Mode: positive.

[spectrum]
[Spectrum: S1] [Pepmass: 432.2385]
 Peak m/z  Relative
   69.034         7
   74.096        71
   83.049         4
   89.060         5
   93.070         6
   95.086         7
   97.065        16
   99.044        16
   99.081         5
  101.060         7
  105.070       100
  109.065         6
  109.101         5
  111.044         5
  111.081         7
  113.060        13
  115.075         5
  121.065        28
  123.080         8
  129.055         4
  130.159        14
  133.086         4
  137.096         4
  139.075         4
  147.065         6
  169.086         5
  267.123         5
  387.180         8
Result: Best ion formula, uncertain: C24H34NO6+. A better scan would help confirm this. Estimated probability 0.72. Elutes at 382 s.
Peaks: m/z 69.034 C4H5O+; m/z 74.096 C4H12N+; m/z 93.070 C7H9+; m/z 95.086 C7H11+; m/z 97.065 C6H9O+; m/z 99.044 C5H7O2+; m/z 99.081 C6H11O+; m/z 101.060 C5H9O2+; m/z 105.070 C8H9+; m/z 109.065 C7H9O+; m/z 109.101 C8H13+; m/z 111.044 C6H7O2+; m/z 111.081 C7H11O+; m/z 113.060 C6H9O2+; m/z 115.075 C6H11O2+; m/z 121.065 C8H9O+; m/z 123.080 C8H11O+; m/z 129.055 C6H9O3+; m/z 130.159 C8H20N+; m/z 137.096 C9H13O+; m/z 139.075 C8H11O2+; m/z 147.065 C6H11O4+; m/z 169.086 C9H13O3+; m/z 267.123 C14H19O5+; m/z 387.180 C22H27O6+

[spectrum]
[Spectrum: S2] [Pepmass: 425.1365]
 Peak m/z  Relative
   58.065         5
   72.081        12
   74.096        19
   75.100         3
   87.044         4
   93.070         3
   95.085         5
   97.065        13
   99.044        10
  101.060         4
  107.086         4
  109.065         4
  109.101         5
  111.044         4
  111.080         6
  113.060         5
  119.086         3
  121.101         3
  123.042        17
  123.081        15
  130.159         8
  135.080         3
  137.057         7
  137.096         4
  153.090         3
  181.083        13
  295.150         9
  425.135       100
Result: By mass alone: 130.159 C8H20N+, 121.101 C9H13+, 119.086 C9H11+, 109.101 C8H13+, 107.086 C8H11+, 95.085 C7H11+, 93.070 C7H9+, 87.044 C4H7O2+, 74.096 C4H12N+, 72.081 C4H10N+, 58.065 C3H8N+. Elutes at 382 s.

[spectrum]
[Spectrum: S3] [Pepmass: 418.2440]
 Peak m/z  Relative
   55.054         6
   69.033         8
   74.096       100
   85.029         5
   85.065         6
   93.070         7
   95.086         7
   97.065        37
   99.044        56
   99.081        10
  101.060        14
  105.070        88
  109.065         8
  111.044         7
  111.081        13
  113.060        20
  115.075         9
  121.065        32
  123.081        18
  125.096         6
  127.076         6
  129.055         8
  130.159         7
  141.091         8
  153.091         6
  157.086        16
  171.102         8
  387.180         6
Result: Best ion formula, uncertain: C20H36NO8+. Estimated probability 0.80. Elutes at 382 s.
Peaks: m/z 55.054 C4H7+; m/z 69.033 C4H5O+; m/z 85.029 C4H5O2+; m/z 85.065 C5H9O+; m/z 93.070 C7H9+; m/z 95.086 C7H11+; m/z 97.065 C6H9O+; m/z 99.044 C5H7O2+; m/z 99.081 C6H11O+; m/z 101.060 C5H9O2+; m/z 105.070 C8H9+; m/z 109.065 C7H9O+; m/z 111.044 C6H7O2+; m/z 111.081 C7H11O+; m/z 113.060 C6H9O2+; m/z 115.075 C6H11O2+; m/z 121.065 C8H9O+; m/z 123.081 C8H11O+; m/z 125.096 C8H13O+; m/z 127.076 C7H11O2+; m/z 129.055 C6H9O3+; m/z 141.091 C8H13O2+; m/z 153.091 C9H13O2+; m/z 157.086 C8H13O3+; m/z 171.102 C9H15O3+

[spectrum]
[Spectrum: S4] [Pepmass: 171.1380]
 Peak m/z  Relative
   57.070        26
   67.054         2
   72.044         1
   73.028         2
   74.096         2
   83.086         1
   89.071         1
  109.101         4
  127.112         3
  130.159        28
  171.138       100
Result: Best ion formula, uncertain: C10H19O2+. Estimated probability 0.55. Elutes at 383 s.
Structure candidates for C10H20O3 [M+H-H2O]+, most likely first: 2-hydroxyethyl octanoate, CCCCCCCC(=O)OCCO 45%; other 55%
Peaks: m/z 57.070 C4H9+; m/z 67.054 C5H7+; m/z 73.028 C3H5O2+; m/z 109.101 C8H13+; m/z 127.112 C8H15O+; m/z 171.138 C10H19O2+ (precursor)

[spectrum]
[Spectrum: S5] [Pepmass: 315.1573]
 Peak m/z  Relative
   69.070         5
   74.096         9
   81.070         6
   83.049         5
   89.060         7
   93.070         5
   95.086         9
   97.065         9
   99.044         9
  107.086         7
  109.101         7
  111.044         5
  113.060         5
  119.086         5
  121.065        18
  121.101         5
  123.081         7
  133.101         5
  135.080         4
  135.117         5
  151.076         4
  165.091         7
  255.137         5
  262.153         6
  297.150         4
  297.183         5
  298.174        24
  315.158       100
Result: Likely formula C17H24O4 ([M+Na]+, ion C17H24NaO4+). Estimated probability 0.81. Elutes at 384 s.
Peaks: m/z 69.070 C5H9+; m/z 81.070 C6H9+; m/z 83.049 C5H7O+; m/z 93.070 C7H9+; m/z 95.086 C7H11+; m/z 97.065 C6H9O+; m/z 99.044 C5H7O2+; m/z 107.086 C8H11+; m/z 109.101 C8H13+; m/z 111.044 C6H7O2+; m/z 113.060 C6H9O2+; m/z 119.086 C9H11+; m/z 121.065 C8H9O+; m/z 121.101 C9H13+; m/z 123.081 C8H11O+; m/z 133.101 C10H13+; m/z 135.080 C9H11O+; m/z 135.117 C10H15+; m/z 151.076 C9H11O2+; m/z 165.091 C10H13O2+; m/z 315.158 C17H24NaO4+ (precursor)

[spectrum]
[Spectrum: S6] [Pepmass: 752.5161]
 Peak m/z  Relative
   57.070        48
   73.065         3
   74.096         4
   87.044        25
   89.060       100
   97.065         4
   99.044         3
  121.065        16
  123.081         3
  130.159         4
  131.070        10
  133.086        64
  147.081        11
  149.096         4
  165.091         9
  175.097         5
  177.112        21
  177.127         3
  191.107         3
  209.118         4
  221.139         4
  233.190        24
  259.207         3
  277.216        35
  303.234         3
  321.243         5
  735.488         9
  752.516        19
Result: [M+NH4]+ of C38H70O13, probably CC(C)(C)CC(C)(C)c1ccc(OCCOCCOCCOCCOCCOCCOCCOCCOCCOCCOCCOCCO)cc1. Class: Benzene and substituted derivatives. Estimated probability 0.74. Elutes at 387 s.
Structure candidates for C38H70O13 [M+NH4]+, most likely first: CC(C)(C)CC(C)(C)c1ccc(OCCOCCOCCOCCOCCOCCOCCOCCOCCOCCOCCOCCO)cc1 74%; CCCCCCCCc1ccc(OCCOCCOCCOCCOCCOCCOCCOCCOCCOCCOCCOCCO)cc1 4%; other 22%
Peaks: m/z 57.070 C4H9+ (piece *C(C)(C)C); m/z 87.044 C4H7O2+; m/z 89.060 C4H9O2+ (piece *CCOCCO); m/z 121.065 C8H9O+; m/z 131.070 C6H11O3+; m/z 133.086 C6H13O3+ (piece *CCOCCOCCO); m/z 147.081 C10H11O+; m/z 165.091 C10H13O2+; m/z 175.097 C8H15O4+; m/z 177.112 C8H17O4+ (piece *CCOCCOCCOCCO); m/z 233.190 C16H25O+ (piece *CCOc1ccc(C(C)(C)CC(C)(C)C)cc1); m/z 277.216 C18H29O2+ (piece *CCOCCOc1ccc(C(C)(C)CC(C)(C)C)cc1); m/z 321.243 C20H33O3+ (piece *CCOCCOCCOc1ccc(C(C)(C)CC(C)(C)C)cc1); m/z 735.488 C38H71O13+; m/z 752.516 C38H74NO13+ (precursor)

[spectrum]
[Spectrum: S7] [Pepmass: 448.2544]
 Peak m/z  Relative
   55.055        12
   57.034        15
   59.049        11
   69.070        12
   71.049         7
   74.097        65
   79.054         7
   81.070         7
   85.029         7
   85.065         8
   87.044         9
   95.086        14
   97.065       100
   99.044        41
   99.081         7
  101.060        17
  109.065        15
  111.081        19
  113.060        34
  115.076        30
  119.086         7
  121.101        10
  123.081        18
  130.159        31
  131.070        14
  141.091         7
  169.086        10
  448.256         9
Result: Candidate ion formulas, none certain: C21H38NO9+ (100% of fragment height). Assuming C21H38NO9+: peaks explained: 169.086 C9H13O3+, 141.091 C8H13O2+, 131.070 C6H11O3+, 123.081 C8H11O+, 121.101 C9H13+, 119.086 C9H11+, 115.076 C6H11O2+, 113.060 C6H9O2+, 111.081 C7H11O+, 109.065 C7H9O+, 101.060 C5H9O2+, 99.081 C6H11O+, 99.044 C5H7O2+, 97.065 C6H9O+, 95.086 C7H11+, 87.044 C4H7O2+, 85.065 C5H9O+, 85.029 C4H5O2+, 81.070 C6H9+, 79.054 C6H7+, 71.049 C4H7O+, 69.070 C5H9+, 59.049 C3H7O+, 57.034 C3H5O+, 55.055 C4H7+. Elutes at 388 s.

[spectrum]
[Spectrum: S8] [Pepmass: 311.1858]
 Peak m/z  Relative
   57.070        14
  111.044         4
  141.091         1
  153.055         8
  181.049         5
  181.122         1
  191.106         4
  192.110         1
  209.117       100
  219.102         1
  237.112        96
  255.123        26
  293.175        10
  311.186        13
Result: Likely formula C17H26O5 ([M+H]+, ion C17H27O5+). Estimated probability 0.83. Elutes at 389 s.
Peaks: m/z 57.070 C4H9+; m/z 153.055 C8H9O3+; m/z 181.049 C9H9O4+; m/z 191.106 C12H15O2+; m/z 209.117 C12H17O3+; m/z 237.112 C13H17O4+; m/z 255.123 C13H19O5+; m/z 293.175 C17H25O4+; m/z 311.186 C17H27O5+ (precursor)

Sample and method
Organism listed for the study: Cyanobacteria
Instrument: Q Exactive
Preparation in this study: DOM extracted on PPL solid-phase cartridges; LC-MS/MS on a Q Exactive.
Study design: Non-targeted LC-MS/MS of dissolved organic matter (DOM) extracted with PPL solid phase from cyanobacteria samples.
Extract: PPL solid phase extraction
Material: dissolved organic matter PPL extract
Dataset: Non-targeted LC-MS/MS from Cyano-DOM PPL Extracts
